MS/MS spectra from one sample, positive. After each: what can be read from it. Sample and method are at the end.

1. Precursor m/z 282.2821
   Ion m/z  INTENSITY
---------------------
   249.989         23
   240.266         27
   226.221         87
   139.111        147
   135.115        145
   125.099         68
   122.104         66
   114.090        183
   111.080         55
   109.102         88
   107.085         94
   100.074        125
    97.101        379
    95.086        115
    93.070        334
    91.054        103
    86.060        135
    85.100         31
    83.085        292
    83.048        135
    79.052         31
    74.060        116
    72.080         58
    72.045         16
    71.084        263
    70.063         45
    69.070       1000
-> A weak lead: FA 18:1 amide, C18H35NO, [M+H]+. (p = 0.58). Eluted at 4.2 min.

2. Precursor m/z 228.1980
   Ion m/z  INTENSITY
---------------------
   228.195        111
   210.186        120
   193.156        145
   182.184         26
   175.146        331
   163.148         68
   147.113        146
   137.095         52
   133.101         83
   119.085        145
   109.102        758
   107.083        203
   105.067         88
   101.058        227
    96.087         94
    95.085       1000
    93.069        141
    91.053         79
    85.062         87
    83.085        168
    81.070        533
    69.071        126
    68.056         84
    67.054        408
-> Composition C13H26NO2+; not identified further. Class: Fatty Acyls. This scan alone may not settle the call. (p = 0.98). Eluted at 4.4 min.

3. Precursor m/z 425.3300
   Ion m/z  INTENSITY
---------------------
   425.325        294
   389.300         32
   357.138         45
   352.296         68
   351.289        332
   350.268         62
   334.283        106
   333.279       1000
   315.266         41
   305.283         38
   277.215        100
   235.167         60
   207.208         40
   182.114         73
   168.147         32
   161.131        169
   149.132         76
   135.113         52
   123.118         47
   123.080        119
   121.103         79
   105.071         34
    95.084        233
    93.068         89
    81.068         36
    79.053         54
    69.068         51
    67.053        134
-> C25H45O5+; most likely C25H44O5 as [M+H]+. No structure assigned. This scan alone may not settle the call. (p = 0.72). Eluted at 4.4 min.

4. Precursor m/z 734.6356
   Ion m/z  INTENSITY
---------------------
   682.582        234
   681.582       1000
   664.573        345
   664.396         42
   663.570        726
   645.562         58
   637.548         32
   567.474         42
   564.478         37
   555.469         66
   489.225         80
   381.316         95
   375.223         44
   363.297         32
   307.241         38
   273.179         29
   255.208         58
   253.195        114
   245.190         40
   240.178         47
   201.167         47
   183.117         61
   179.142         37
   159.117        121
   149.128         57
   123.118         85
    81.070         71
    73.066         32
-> Main product ions: 681.582 C45H77O4+, 663.570 C45H75O3+, 253.195 C19H25+, 159.117 C12H15+, 123.118 C9H15+, 81.070 C6H9+. C45H84NO6+; most likely C45H80O6 as [M+NH4]+. No structure assigned. Class: Steroids and steroid derivatives. (p = 0.81). Eluted at 4.4 min.

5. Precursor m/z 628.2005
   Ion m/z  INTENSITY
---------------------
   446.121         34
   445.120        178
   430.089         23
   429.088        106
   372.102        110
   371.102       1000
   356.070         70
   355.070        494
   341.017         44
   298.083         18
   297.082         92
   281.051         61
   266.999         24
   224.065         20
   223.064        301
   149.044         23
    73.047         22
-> Likely siloxane background ion. (p = 0.95). Eluted at 4.5 min.

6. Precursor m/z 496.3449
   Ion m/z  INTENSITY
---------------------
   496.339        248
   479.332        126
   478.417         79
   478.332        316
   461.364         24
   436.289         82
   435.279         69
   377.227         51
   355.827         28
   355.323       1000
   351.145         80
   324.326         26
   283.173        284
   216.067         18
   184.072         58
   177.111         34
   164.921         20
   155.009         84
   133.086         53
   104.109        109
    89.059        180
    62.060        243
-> Composition C24H51NO7P+; not identified further. This scan alone may not settle the call. Eluted at 4.6 min.

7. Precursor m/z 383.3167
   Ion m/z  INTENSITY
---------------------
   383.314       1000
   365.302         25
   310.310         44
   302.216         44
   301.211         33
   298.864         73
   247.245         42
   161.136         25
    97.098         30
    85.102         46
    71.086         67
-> Ion formula probably C21H44NaO4+. This ion alone may not settle the call. Eluted at 4.6 min.

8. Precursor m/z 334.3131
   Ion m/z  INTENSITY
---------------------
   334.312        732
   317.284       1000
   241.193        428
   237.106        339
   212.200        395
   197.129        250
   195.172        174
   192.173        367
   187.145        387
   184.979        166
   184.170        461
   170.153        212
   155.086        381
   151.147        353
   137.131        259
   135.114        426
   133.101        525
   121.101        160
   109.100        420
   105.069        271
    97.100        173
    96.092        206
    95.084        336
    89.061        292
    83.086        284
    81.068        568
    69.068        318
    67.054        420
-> Losses from the precursor: NH3 to 317.284. Small ions: 133.101 C10H13+, 121.101 C9H13+, 105.069 C8H9+, 67.054 C5H7+. Eluted at 4.6 min.

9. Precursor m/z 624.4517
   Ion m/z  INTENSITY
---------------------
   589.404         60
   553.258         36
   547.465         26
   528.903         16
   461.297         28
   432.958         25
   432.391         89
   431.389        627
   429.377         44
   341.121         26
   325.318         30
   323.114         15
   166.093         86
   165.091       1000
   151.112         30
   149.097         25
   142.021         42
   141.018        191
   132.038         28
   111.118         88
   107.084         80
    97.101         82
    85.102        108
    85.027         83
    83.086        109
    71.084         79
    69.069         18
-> C35H62NO8+; most likely C35H58O8 as [M+NH4]+. No structure assigned. This scan alone may not settle the call. (p = 0.79). Eluted at 4.6 min.
Chance of each structure for C35H58O8 [M+NH4]+: Cc1c(C)c2c(c(C)c1OC1OC(C(=O)O)C(O)C(O)C1O)CCC(C)(CCCC(C)CCCC(C)CCCC(C)C)O2 (in silico) 16% | none of these 84%

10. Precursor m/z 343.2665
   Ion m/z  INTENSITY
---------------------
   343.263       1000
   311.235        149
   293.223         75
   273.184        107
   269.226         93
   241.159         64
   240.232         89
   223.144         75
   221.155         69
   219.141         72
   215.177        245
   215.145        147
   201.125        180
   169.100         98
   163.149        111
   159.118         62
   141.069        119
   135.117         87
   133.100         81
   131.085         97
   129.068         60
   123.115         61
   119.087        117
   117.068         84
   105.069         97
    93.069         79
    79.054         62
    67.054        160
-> Ion formula probably C23H35O2+. Eluted at 4.8 min.

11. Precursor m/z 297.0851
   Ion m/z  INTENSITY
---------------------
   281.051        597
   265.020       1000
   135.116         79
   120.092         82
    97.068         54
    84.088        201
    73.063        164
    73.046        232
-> Likely siloxane background ion. (p = 0.95). Eluted at 5.0 min.

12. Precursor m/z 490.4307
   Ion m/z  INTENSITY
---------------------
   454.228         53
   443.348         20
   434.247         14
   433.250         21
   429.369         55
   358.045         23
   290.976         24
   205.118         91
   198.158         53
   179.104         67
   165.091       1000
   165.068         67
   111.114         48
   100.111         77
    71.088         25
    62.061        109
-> Formula candidates: C31H56NO3+, score 0.32. Small ions: 165.091 C10H13O2+, 100.111 C6H14N+. Eluted at 5.2 min.

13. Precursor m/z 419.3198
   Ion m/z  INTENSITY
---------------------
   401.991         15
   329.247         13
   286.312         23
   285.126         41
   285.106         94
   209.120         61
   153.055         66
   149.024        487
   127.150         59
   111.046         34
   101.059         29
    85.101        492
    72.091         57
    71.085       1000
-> Likely Diisononyl phthalate, CC(C)CCCCCCOC(=O)c1ccccc1C(=O)OCCCCCCC(C)C or a close isomer (C26H42O4, [M+H]+). Class: Benzene and substituted derivatives. (p = 0.80). Eluted at 5.2 min.
Chance of each structure for C26H42O4 [M+H]+: Diisononyl phthalate, CC(C)CCCCCCOC(=O)c1ccccc1C(=O)OCCCCCCC(C)C 40% | Bis(3,5,5-trimethylhexyl) phthalate, CC(CCOC(=O)c1ccccc1C(=O)OCCC(C)CC(C)(C)C)CC(C)(C)C 9% | bis(2,4-dimethylheptyl) benzene-1,2-dicarboxylate, CCCC(C)CC(C)COC(=O)c1ccccc1C(=O)OCC(C)CC(C)CCC 5% | Dinonyl phthalate, CCCCCCCCCOC(=O)c1ccccc1C(=O)OCCCCCCCCC 4% | none of these 42%

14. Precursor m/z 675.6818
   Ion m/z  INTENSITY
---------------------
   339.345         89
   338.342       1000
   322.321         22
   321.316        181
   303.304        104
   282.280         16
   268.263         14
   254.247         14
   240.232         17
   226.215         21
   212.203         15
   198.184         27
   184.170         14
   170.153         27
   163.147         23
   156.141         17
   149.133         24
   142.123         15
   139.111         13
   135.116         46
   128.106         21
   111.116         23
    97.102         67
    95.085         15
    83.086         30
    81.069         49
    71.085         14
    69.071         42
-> Assigned ions: 303.304 C22H39+, 97.102 C7H13+, 81.069 C6H9+. Composition C44H87N2O2+; not identified further. Eluted at 5.3 min.

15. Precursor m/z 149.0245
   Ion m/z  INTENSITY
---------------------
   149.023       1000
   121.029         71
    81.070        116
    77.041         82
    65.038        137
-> Composition C8H5O3+; not identified further. Eluted at 5.3 min.

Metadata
MS platform: 6560 Q-TOF LC/MS
Study design: Untargeted LC-HRMS lipidomics platform applied to zebrafish liver tissue.
Run type: pooled QC
Dataset: Lipidomics of zebrafish liver tissues
Repository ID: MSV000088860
